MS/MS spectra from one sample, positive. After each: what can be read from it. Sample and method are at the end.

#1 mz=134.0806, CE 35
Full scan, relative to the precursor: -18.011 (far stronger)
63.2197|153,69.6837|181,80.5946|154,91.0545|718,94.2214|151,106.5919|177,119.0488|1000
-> Ion formula C5H12NO3+; adduct and structure open. A better scan would help confirm this. Much of the strong signal is not assigned to this ion. Elutes at 392 s.

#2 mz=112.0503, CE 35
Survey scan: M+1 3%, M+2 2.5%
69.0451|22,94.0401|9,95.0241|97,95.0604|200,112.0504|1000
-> Ion formula C4H6N3O+; adduct and structure open. Elutes at 322 s.

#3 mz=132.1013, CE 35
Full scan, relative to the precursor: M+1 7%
69.0703|56 (C5H9+ (CH5NO2 lost)),86.0966|1000 (C5H12N+ (CH2O2 lost)),132.1014|38 (precursor)
-> C6H14NO2+; most likely C6H13NO2 as [M+H]+. No structure assigned. Likely class: Carboxylic acids and derivatives. (p = 0.72). Elutes at 297 s.
Possible structures for C6H13NO2 [M+H]+ (probability): Leucine, CC(C)CC(N)C(=O)O: 32%; Isoleucine, CCC(C)C(N)C(=O)O: 7%; Norleucine, CCCCC(N)C(=O)O: 3%; something else: 58%

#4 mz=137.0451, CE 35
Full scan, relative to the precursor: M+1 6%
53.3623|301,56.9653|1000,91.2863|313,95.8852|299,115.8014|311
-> Ion formula C5H5N4O+; adduct and structure open. A better scan would help confirm this. Much of the strong signal is not assigned to this ion. Elutes at 287 s.

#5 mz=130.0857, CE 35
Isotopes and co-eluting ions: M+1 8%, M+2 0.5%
84.0810|1000 (C5H10N+ (CH2O2 lost)),130.0858|662 (precursor)
-> C6H12NO2+; most likely C6H11NO2 as [M+H]+. No structure assigned. (p = 0.77). Elutes at 328 s.
Possible structures for C6H11NO2 [M+H]+ (probability): Pipecolic acid, O=C(O)C1CCCCN1: 11%; cycloleucine, NC1(C(=O)O)CCCC1: 4%; something else: 85%

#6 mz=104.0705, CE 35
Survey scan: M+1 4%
56.0501|185 (C3H6N+ (CH4O2 lost)),57.0342|155 (C3H5O+ (CH5NO lost)),58.0657|242 (C3H8N+ (CH2O2 lost)),61.0112|671,86.0603|1000 (C4H8NO+ (H2O lost)),87.0445|32,104.0706|892 (precursor)
-> Tentatively 3-aminoisobutanoic acid, CC(CN)C(=O)O (C4H9NO2, [M+H]+). (p = 0.61). Elutes at 312 s.
Possible structures for C4H9NO2 [M+H]+ (probability): 3-aminoisobutanoic acid, CC(CN)C(=O)O: 61%; something else: 39%

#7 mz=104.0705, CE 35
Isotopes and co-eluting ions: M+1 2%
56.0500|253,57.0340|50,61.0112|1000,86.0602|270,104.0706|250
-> C4H10NO2+; most likely C4H9NO2 as [M+H]+. No structure assigned. Much of the strong signal is not assigned to this ion. Elutes at 290 s.

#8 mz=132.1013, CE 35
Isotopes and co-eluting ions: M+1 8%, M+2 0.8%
69.0702|56 (C5H9+ (CH5NO2 lost)),86.0966|1000 (C5H12N+ (CH2O2 lost)),132.1016|36 (precursor)
-> C6H14NO2+; most likely C6H13NO2 as [M+H]+. No structure assigned. Likely class: Carboxylic acids and derivatives. (p = 0.86). Elutes at 318 s.
Possible structures for C6H13NO2 [M+H]+ (probability): Leucine, CC(C)CC(N)C(=O)O: 27%; something else: 73%

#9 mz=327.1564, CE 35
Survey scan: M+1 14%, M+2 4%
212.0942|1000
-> Tentative formulas, best first: C12H27N2O6S+ 0.79. Top candidate: [M+H]+ of C12H26N2O6S. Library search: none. Elutes at 373 s.

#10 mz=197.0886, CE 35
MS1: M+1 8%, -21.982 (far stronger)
117.9929|33,150.8844|32,152.0677|1000 (C6H11NNaO2+ (CH3NO lost)),180.0621|43 (C7H11NNaO3+ (NH3 lost)),197.0889|430 (precursor)
-> Tentative composition C7H14N2NaO3+. Likely class: Carboxylic acids and derivatives. (p = 0.64). Elutes at 382 s.
Possible structures for C7H14N2O3 [M+Na]+ (probability): N-epsilon-Formyl-L-lysine, NC(CCCCNC=O)C(=O)O: 12%; N-Alpha-Acetyl-Ornithine, CC(=O)NC(CCCN)C(=O)O: 7%; something else: 81%

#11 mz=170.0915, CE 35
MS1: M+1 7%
109.0759|163 (C6H9N2+ (CH3NO2 lost)),124.0865|1000 (C6H10N3+ (CH2O2 lost)),170.0921|333 (precursor)
-> [M+H]+ of C7H11N3O2, probably 1-Methyl-L-histidine, Cn1cnc(CC(N)C(=O)O)c1. Likely class: Carboxylic acids and derivatives. (p = 0.79). Elutes at 379 s.
Possible structures for C7H11N3O2 [M+H]+ (probability): 1-Methyl-L-histidine, Cn1cnc(CC(N)C(=O)O)c1: 79%; 3-methylhistidine, Cn1cncc1CC(N)C(=O)O: 4%; something else: 17%

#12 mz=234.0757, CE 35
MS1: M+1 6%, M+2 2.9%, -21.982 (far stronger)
112.0733|162 (C4H11NNaO+ (C3H6O3S lost)),144.9924|1000 (C3H6NaO3S+ (C4H11NO lost)),155.0700|39,163.0038|50 (C3H8NaO4S+ (C4H9N lost)),173.0817|67,188.0744|38,217.1074|48,234.0755|324 (precursor)
-> Tentatively C[N+](C)(CCO)CCCS(=O)(=O)[O-] (C7H17NO4S, [M+Na]+). Likely class: Organic sulfonic acids and derivatives. (p = 0.59). Elutes at 385 s.
Possible structures for C7H17NO4S [M+Na]+ (probability): C[N+](C)(CCO)CCCS(=O)(=O)[O-]: 59%; something else: 41%

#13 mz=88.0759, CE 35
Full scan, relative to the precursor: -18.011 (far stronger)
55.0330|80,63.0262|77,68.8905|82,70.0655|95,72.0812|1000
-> Fragments with one fitting formula: 72.0812 C4H10N+, 70.0655 C4H8N+. Formula: undetermined. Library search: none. Elutes at 351 s.

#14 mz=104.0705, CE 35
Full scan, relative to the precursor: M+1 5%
57.0340|47 (C3H5O+ (CH5NO lost)),58.0657|1000 (C3H8N+ (CH2O2 lost)),86.0602|256 (C4H8NO+ (H2O lost)),104.0705|604 (precursor)
-> [M+H]+ of C4H9NO2, probably 3-aminoisobutanoic acid, CC(CN)C(=O)O. (p = 0.70). Elutes at 335 s.
Possible structures for C4H9NO2 [M+H]+ (probability): 3-aminoisobutanoic acid, CC(CN)C(=O)O: 70%; something else: 30%

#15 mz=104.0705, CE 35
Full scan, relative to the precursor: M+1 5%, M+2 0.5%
58.0657|1000 (C3H8N+ (CH2O2 lost)),86.0603|123 (C4H8NO+ (H2O lost)),104.0706|124 (precursor)
-> [M+H]+ of C4H9NO2, probably 3-aminoisobutanoic acid, CC(CN)C(=O)O. (p = 0.70). Elutes at 392 s.
Possible structures for C4H9NO2 [M+H]+ (probability): 3-aminoisobutanoic acid, CC(CN)C(=O)O: 70%; something else: 30%

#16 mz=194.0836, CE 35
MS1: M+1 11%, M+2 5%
71.0733|53,72.0811|589 (C4H10N+ (C3H6O3S lost)),100.0215|114 (C4H6NS+ (C3H10O3 lost)),105.0007|23,112.0214|54 (C5H6NS+ (C2H10O3 lost)),123.0107|295 (C3H7O3S+ (C4H9N lost)),130.0317|134 (C5H8NOS+ (C2H8O2 lost)),135.0435|109,135.1164|26,141.0209|64,146.0264|164 (C5H8NO2S+ (C2H8O lost)),147.0800|219,148.1108|30,158.0264|244,176.0366|28,176.0910|23,194.0838|1000 (precursor)
-> Tentatively 3-[2-hydroxypropyl(methyl)amino]propane-1-sulfonic acid, CC(O)CN(C)CCCS(=O)(=O)O (C7H17NO4S, [M+H-H2O]+). Likely class: Organic sulfonic acids and derivatives. (p = 0.53). Elutes at 306 s.
Possible structures for C7H17NO4S [M+H-H2O]+ (probability): 3-[2-hydroxypropyl(methyl)amino]propane-1-sulfonic acid, CC(O)CN(C)CCCS(=O)(=O)O: 53%; something else: 47%

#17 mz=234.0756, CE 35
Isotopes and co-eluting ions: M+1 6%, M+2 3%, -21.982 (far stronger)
112.0732|170 (C4H11NNaO+ (C3H6O3S lost)),116.0704|127 (C5H10NO2+ (C2H7NaO2S lost)),117.0735|58,118.0769|60,119.0804|141,144.9925|1000 (C3H6NaO3S+ (C4H11NO lost)),155.0696|32,163.0026|44 (C3H8NaO4S+ (C4H9N lost)),173.0795|43,188.0729|43,217.1057|51,234.0759|400 (precursor)
-> C7H17NNaO4S+; most likely C7H17NO4S as [M+Na]+. No structure assigned. Likely class: Organic sulfonic acids and derivatives. (p = 0.77). Elutes at 363 s.
Possible structures for C7H17NO4S [M+Na]+ (probability): C[N+](C)(CCO)CCCS(=O)(=O)[O-]: 37%; CCN(CCO)CCCS(=O)(=O)O (in silico): 3%; something else: 60%

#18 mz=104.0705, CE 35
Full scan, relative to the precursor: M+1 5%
56.0502|34,57.0342|94 (C3H5O+ (CH5NO lost)),58.0657|1000 (C3H8N+ (CH2O2 lost)),75.0447|32,86.0602|437 (C4H8NO+ (H2O lost)),104.0706|636 (precursor)
-> [M+H]+ of C4H9NO2, probably 3-aminoisobutanoic acid, CC(CN)C(=O)O. (p = 0.70). Elutes at 370 s.
Possible structures for C4H9NO2 [M+H]+ (probability): 3-aminoisobutanoic acid, CC(CN)C(=O)O: 70%; something else: 30%

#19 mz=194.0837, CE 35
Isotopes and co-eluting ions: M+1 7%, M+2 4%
71.0732|36,72.0812|554 (C4H10N+ (C3H6O3S lost)),123.0107|275 (C3H7O3S+ (C4H9N lost)),135.0438|85,141.0209|65,147.0798|156,194.0838|1000 (precursor)
-> Tentative composition C7H16NO3S+. (p = 0.77). Elutes at 398 s.

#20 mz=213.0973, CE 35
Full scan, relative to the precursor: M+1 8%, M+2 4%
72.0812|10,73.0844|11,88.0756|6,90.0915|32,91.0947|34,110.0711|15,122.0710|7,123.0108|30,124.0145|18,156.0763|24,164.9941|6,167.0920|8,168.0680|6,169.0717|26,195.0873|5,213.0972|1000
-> Ion formula C7H18NO4S+; adduct and structure open. What was isolated is the M+1 isotope of that ion. Elutes at 395 s.

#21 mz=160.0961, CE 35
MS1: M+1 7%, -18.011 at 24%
84.0447|1000 (C4H6NO+ (C3H8O2 lost)),98.0971|808 (C6H12N+ (CH2O3 lost)),100.0142|196,102.0553|520 (C4H8NO2+ (C3H6O lost)),116.0163|425,116.0711|266 (C5H10NO2+ (C2H4O lost)),144.0645|521 (C6H10NO3+ (CH4 lost)),154.0919|233
-> C7H14NO3+; most likely C7H13NO3 as [M+H]+. No structure assigned. (p = 0.86). Elutes at 331 s.
Possible structures for C7H13NO3 [M+H]+ (probability): 3-hydroxy-2-(prop-2-enylamino)butanoic acid, C=CCNC(C(=O)O)C(C)O: 6%; 1-(1-hydroxyethyl)pyrrolidine-2-carboxylic acid, CC(O)N1CCCC1C(=O)O: 4%; something else: 90%

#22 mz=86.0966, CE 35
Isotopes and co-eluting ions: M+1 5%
56.0499|37 (C3H6N+ (C2H6 lost)),57.0578|110,58.0656|56 (C3H8N+ (C2H4 lost)),69.0703|766 (C5H9+ (NH3 lost)),86.0966|1000 (precursor)
-> C5H12N+; most likely C5H11N as [M+H]+. No structure assigned. (p = 0.81). Elutes at 284 s.

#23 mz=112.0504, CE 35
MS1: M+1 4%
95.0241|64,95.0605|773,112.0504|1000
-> Ion formula C4H6N3O+; adduct and structure open. A better scan would help confirm this. Elutes at 344 s.

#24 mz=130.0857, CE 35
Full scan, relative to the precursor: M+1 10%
50.2487|43,53.3104|49,65.1576|57,77.3757|59,86.0604|135 (C4H8NO+ (C2H4O lost)),86.0967|1000 (C5H12N+ (CO2 lost)),114.0551|167 (C5H8NO2+ (CH4 lost))
-> Ion formula C6H12NO2+; adduct and structure open. (p = 1.00). Elutes at 376 s.

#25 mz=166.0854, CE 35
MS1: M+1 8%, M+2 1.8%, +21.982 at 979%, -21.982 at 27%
73.0649|12,74.0240|22 (C2H4NO2+ (C7H8 lost)),87.0631|12,118.0857|16,120.0805|350 (C8H10N+ phenylalanine immonium),121.0884|60 (C8H11N+•),124.0863|51,149.0233|14,166.0856|1000 (precursor)
-> [M+H]+ of C9H11NO2, probably Phenylalanine, NC(Cc1ccccc1)C(=O)O. Likely class: Carboxylic acids and derivatives. (p = 0.85). Elutes at 319 s.
Possible structures for C9H11NO2 [M+H]+ (probability): Phenylalanine, NC(Cc1ccccc1)C(=O)O: 85%; something else: 15%

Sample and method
Organism or sample type: Mus musculus
Acquired on: Thermo Q Exactive Orbitrap
Sample: genotype: wild type dam; time: embryonic day 18; material: fetal brain; health: normal pregnancy (euglycemic); treatment: 13C-glucose infusion of dam for 3 hours; chromatography: HILIC; SeQuant ZIC-HILIC (150 x 2.1mm,5um)
Project: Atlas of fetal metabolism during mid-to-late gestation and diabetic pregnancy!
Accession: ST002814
